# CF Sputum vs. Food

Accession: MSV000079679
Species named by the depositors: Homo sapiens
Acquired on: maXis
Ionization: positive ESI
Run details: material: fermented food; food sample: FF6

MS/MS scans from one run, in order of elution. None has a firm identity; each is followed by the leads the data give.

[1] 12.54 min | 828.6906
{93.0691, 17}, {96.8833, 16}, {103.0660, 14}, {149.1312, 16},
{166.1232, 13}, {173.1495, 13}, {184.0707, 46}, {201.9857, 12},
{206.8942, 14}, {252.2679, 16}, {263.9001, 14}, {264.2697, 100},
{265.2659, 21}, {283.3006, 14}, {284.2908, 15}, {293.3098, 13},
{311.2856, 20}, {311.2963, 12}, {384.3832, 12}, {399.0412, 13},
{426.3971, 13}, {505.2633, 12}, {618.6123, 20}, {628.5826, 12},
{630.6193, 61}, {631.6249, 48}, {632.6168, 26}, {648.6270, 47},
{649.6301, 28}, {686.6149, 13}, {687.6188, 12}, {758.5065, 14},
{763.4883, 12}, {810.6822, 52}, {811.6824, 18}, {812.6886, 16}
Neutral losses: H2O to 810.6822, C6H12O6 to 648.6270. Low-mass fragments fit 166.1232 C10H16NO+. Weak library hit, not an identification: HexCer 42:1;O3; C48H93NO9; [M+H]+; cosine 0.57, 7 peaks.

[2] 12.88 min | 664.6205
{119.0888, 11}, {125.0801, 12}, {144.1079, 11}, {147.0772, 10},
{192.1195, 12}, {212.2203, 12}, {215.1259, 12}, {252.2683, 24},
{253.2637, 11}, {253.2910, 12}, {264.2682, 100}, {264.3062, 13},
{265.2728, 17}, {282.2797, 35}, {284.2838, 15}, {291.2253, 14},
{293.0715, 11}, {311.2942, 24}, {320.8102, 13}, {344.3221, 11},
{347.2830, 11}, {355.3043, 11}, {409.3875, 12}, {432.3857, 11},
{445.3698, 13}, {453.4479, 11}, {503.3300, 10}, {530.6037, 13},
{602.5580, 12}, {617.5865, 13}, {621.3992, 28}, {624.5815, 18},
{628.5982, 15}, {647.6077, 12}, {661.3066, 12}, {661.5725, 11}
Tentative composition C42H82NO4+. This scan alone may not settle the call.

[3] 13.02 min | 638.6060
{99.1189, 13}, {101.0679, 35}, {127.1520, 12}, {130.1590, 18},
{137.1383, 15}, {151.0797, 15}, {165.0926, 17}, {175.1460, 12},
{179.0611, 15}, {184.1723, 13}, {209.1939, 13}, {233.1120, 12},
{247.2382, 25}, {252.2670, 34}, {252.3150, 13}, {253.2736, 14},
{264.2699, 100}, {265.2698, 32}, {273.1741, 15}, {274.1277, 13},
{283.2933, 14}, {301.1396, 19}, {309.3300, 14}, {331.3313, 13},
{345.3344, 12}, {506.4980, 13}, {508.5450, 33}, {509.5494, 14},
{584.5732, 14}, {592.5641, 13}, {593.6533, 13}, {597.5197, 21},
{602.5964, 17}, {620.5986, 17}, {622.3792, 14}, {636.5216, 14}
Tentative composition C40H80NO4+. Much of the strong signal is not assigned to this ion.

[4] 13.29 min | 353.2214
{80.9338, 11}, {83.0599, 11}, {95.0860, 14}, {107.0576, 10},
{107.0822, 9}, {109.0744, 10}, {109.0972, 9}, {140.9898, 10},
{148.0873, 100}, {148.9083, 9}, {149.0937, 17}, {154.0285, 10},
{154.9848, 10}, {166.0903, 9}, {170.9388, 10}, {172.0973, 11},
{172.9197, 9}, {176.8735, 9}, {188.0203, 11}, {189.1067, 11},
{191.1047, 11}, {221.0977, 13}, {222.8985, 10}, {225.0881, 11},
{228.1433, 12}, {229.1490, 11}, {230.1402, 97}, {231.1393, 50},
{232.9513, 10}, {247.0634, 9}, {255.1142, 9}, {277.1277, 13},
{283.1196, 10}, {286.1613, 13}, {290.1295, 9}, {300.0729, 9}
Low-mass fragments fit 95.0860 C7H11+, 83.0599 C4H7N2+.
